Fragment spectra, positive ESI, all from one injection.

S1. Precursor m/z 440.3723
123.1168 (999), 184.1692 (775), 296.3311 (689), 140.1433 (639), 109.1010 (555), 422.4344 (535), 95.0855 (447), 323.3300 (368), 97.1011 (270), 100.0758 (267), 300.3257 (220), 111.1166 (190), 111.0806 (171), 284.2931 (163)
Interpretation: Best ion formula, uncertain: C26H50NO4+. RT 35.6 min.
Fragment ions: m/z 323.3300 C22H43O+; m/z 300.3257 C19H42NO+; m/z 296.3311 C20H42N+; m/z 284.2931 C18H38NO+; m/z 184.1692 C11H22NO+; m/z 140.1433 C9H18N+; m/z 123.1168 C9H15+; m/z 111.1166 C8H15+; m/z 111.0806 C7H11O+; m/z 109.1010 C8H13+; m/z 100.0758 C5H10NO+; m/z 97.1011 C7H13+; m/z 95.0855 C7H11+

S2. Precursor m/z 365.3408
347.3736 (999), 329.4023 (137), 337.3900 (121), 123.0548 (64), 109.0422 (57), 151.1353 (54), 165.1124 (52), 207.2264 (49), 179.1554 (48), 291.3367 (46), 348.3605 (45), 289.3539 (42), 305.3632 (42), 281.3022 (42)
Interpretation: Composition C24H45O2+; not identified further. A better scan would help confirm this. Some main peaks are unassigned, so the spectrum may be mixed. RT 35.7 min.

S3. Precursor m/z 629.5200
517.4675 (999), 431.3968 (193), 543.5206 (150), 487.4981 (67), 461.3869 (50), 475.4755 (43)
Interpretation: Likely inorganic or metal-containing ion. A better scan would help confirm this. RT 35.7 min.

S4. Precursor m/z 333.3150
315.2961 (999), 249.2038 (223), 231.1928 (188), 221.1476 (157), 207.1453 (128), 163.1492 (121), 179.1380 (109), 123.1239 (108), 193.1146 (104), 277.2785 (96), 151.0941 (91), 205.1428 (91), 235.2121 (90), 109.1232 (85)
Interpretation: Composition C23H41O+; not identified further. A better scan would help confirm this. Some main peaks are unassigned, so the spectrum may be mixed. RT 35.7 min.

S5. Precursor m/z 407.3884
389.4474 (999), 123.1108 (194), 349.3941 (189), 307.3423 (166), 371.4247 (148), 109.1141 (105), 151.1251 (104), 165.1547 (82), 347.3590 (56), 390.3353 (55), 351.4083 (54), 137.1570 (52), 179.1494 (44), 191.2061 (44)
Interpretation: Composition C27H51O2+; not identified further. A better scan would help confirm this. Some main peaks are unassigned, so the spectrum may be mixed. RT 35.8 min.

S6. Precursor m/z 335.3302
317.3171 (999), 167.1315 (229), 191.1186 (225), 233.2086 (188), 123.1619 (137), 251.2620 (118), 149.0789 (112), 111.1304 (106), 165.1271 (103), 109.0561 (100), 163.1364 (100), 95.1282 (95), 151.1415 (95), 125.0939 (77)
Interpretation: Best ion formula, uncertain: C23H43O+. RT 35.8 min.

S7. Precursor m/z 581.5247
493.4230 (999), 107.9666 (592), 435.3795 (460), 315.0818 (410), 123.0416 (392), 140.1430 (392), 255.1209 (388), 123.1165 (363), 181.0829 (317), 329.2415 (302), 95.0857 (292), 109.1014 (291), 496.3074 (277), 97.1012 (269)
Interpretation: Low-mass fragments fit 140.1430 C9H18N+, 123.1165 C9H15+, 109.1014 C8H13+, 97.1012 C7H13+, 95.0857 C7H11+. RT 35.8 min.

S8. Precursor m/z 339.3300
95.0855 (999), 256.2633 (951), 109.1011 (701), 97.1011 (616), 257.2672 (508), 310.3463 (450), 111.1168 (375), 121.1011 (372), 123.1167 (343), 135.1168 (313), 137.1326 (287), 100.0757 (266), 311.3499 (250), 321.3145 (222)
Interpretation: Low-mass fragments fit 137.1326 C10H17+, 135.1168 C10H15+, 123.1167 C9H15+, 121.1011 C9H13+, 111.1168 C8H15+, 109.1011 C8H13+, 97.1011 C7H13+, 95.0855 C7H11+. RT 35.8 min.

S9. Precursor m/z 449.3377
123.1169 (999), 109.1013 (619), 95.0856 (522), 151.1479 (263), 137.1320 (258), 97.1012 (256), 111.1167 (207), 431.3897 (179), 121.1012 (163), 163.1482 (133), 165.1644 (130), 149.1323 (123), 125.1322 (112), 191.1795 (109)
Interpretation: Low-mass fragments fit 165.1644 C12H21+, 163.1482 C12H19+, 151.1479 C11H19+, 149.1323 C11H17+, 137.1320 C10H17+, 125.1322 C9H17+, 123.1169 C9H15+, 121.1012 C9H13+, 111.1167 C8H15+, 109.1013 C8H13+, 97.1012 C7H13+, 95.0856 C7H11+. Candidate ion formulas, none certain: C26H45N2O4+ 0.36; C31H45O2+ 0.10. RT 35.9 min.

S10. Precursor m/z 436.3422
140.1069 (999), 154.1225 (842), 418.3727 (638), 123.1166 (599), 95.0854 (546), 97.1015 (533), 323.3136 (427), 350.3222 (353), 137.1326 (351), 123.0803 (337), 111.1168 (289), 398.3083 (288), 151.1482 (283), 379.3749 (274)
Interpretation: Best ion formula, uncertain: C26H46NO4+. RT 36.0 min.
Fragment ions: m/z 154.1225 C9H16NO+; m/z 151.1482 C11H19+; m/z 137.1326 C10H17+; m/z 123.1166 C9H15+; m/z 123.0803 C8H11O+; m/z 111.1168 C8H15+; m/z 97.1015 C7H13+; m/z 95.0854 C7H11+

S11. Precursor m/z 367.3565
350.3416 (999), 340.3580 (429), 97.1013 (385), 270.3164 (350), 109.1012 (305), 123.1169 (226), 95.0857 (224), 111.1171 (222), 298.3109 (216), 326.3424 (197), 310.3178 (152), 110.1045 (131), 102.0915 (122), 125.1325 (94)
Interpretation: Likely formula C24H46O2 ([M+H]+, ion C24H47O2+). Some main peaks are unassigned, so the spectrum may be mixed. RT 36.1 min.

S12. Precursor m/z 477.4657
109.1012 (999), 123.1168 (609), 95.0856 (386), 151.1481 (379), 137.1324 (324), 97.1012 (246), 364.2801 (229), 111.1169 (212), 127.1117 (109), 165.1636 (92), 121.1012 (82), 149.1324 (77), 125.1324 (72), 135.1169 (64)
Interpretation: Best ion formula, uncertain: C32H61O2+. RT 36.1 min.
Fragment ions: m/z 165.1636 C12H21+; m/z 151.1481 C11H19+; m/z 149.1324 C11H17+; m/z 137.1324 C10H17+; m/z 135.1169 C10H15+; m/z 127.1117 C8H15O+; m/z 125.1324 C9H17+; m/z 123.1168 C9H15+; m/z 121.1012 C9H13+; m/z 111.1169 C8H15+; m/z 109.1012 C8H13+; m/z 97.1012 C7H13+; m/z 95.0856 C7H11+

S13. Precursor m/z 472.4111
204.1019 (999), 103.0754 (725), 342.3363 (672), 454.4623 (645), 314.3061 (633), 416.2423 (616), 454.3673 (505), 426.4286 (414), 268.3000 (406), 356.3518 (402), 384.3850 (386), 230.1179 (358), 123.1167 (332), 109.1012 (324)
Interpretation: Low-mass fragments fit 123.1167 C9H15+, 109.1012 C8H13+. Candidate ion formulas, none certain: C31H54NO2+ 0.19. RT 36.2 min.

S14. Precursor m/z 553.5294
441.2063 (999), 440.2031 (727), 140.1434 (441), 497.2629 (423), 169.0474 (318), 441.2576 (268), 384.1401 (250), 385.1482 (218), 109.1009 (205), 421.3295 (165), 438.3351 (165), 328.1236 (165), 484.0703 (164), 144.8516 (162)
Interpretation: Low-mass fragments fit 140.1434 C9H18N+, 109.1009 C8H13+. RT 36.2 min.

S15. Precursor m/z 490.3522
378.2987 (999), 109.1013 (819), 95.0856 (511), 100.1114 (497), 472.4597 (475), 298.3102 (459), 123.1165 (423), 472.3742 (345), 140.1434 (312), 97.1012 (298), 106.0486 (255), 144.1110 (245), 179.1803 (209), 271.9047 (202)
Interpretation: Best ion formula, uncertain: C29H48NO5+. RT 36.2 min.
Fragment ions: m/z 378.2987 C23H40NO3+; m/z 298.3102 C19H40NO+; m/z 179.1803 C13H23+; m/z 140.1434 C9H18N+; m/z 123.1165 C9H15+; m/z 109.1013 C8H13+; m/z 100.1114 C6H14N+; m/z 97.1012 C7H13+; m/z 95.0856 C7H11+

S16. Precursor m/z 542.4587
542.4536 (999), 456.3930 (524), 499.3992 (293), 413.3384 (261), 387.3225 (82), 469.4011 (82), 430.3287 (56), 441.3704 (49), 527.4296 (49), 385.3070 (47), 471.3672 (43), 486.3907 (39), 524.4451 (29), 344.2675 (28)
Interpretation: Candidate ion formulas, none certain: C35H60NO3+ 0.65. The first would be C35H59NO3 as [M+H]+. Assuming C35H60NO3+: fragment formulas: 524.4451 C35H58NO2+, 486.3907 C31H52NO3+, 469.4011 C32H53O2+, 441.3704 C30H49O2+, 430.3287 C27H44NO3+, 413.3384 C28H45O2+. RT 36.4 min.

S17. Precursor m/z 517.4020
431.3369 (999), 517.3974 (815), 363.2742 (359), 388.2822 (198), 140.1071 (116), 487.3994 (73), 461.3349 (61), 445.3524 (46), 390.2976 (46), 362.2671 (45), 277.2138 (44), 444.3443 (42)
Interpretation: Candidate ion formulas, none certain: C31H53N2O4+ 0.09. RT 36.5 min.

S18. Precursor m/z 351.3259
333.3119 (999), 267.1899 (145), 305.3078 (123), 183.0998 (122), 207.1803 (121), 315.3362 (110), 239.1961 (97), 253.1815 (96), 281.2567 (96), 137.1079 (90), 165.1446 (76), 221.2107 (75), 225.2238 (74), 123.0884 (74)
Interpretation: Composition C23H43O2+; not identified further. A better scan would help confirm this. RT 36.5 min.

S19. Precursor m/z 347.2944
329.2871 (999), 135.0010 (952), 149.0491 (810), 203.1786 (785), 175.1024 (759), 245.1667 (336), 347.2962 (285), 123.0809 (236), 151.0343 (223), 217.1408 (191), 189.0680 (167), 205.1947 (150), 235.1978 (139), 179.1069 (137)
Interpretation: Best ion formula, uncertain: C23H39O2+. Some main peaks are unassigned, so the spectrum may be mixed. RT 36.6 min.

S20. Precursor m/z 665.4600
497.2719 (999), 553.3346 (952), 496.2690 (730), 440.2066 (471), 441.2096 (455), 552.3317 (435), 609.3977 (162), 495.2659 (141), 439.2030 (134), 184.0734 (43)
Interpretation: Precursor loses C4H8 to 609.3977. Candidate ion formulas, none certain: C38H65O9+ 0.18. RT 36.6 min.

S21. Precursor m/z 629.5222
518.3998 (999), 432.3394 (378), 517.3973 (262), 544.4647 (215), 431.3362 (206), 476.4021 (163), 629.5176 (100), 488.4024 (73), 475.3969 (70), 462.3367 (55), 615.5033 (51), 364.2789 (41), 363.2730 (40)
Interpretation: Likely inorganic or metal-containing ion. A better scan would help confirm this. RT 36.7 min.

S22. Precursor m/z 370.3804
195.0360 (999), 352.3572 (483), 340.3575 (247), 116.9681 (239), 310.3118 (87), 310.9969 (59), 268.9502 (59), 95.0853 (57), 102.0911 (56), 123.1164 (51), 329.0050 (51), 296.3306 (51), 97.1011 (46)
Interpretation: Low-mass fragments fit 123.1164 C9H15+, 95.0853 C7H11+. RT 36.7 min.

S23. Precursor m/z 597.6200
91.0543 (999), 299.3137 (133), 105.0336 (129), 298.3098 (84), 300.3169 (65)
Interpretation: Low-mass fragments fit 91.0543 C7H7+. Often a marker: 91.0543 (benzyl or tropylium); isomers are possible. Candidate ion formulas, none certain: C39H81O3+ 0.30. RT 36.7 min.

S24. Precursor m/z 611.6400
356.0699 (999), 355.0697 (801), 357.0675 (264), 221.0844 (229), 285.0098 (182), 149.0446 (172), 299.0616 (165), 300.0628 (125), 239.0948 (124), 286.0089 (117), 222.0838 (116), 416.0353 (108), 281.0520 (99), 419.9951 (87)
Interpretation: Likely siloxane background ion. RT 36.8 min.

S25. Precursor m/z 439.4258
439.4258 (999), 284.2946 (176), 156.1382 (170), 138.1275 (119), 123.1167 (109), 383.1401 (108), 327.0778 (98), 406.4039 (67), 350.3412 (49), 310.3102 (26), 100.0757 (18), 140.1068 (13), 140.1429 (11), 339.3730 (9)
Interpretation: [M+H]+ of C27H54N2O2; a weak lead is CCCCCCCCCCCCCCCCCC(=O)NC1CC(C)(C)N(O)C(C)(C)C1 or something close to it. RT 36.8 min.
Fragment ions: m/z 439.4258 C27H55N2O2+ precursor; m/z 350.3412 C23H44NO+ (C4H11NO lost); m/z 339.3730 C22H47N2+; m/z 310.3102 C20H40NO+; m/z 284.2946 C18H38NO+; m/z 156.1382 C9H18NO+; m/z 140.1429 C9H18N+; m/z 140.1068 C8H14NO+; m/z 138.1275 C9H16N+; m/z 123.1167 C9H15+; m/z 100.0757 C5H10NO+
Chance of each structure for C27H54N2O2 [M+H]+: CCCCCCCCCCCCCCCCCC(=O)NC1CC(C)(C)N(O)C(C)(C)C1 (63%); not listed (37%)

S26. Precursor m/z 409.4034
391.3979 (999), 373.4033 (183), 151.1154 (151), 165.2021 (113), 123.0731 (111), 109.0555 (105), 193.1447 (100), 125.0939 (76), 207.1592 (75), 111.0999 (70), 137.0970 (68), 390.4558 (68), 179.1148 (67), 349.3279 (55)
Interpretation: Composition C27H53O2+; not identified further. A better scan would help confirm this. RT 36.9 min.

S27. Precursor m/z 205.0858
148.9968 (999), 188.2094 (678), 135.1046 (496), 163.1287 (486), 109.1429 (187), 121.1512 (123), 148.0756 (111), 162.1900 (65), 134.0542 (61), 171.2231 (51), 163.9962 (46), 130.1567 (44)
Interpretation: Best ion formula, uncertain: C12H13O3+. A better scan would help confirm this. Some main peaks are unassigned, so the spectrum may be mixed. RT 37.0 min.

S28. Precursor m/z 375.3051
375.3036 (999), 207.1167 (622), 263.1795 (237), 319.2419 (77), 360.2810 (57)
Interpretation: Best ion formula, uncertain: C28H39+. RT 37.2 min.
Fragment ions: m/z 375.3036 C28H39+ precursor; m/z 319.2419 C24H31+ (C4H8 lost); m/z 263.1795 C20H23+; m/z 207.1167 C16H15+

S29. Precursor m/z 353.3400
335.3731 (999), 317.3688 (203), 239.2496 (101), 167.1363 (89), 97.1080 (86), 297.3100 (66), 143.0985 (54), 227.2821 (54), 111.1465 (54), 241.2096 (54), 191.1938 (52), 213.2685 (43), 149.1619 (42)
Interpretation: Composition C23H45O2+; not identified further. A better scan would help confirm this. Some main peaks are unassigned, so the spectrum may be mixed. RT 37.3 min.

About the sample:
Source: Homo sapiens
Acquired on: LTQ Orbitrap Velos
Treatment: mock infection
Method: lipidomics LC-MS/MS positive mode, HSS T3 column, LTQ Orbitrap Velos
Time: 0 h
Material: primary human airway epithelial cells
Study: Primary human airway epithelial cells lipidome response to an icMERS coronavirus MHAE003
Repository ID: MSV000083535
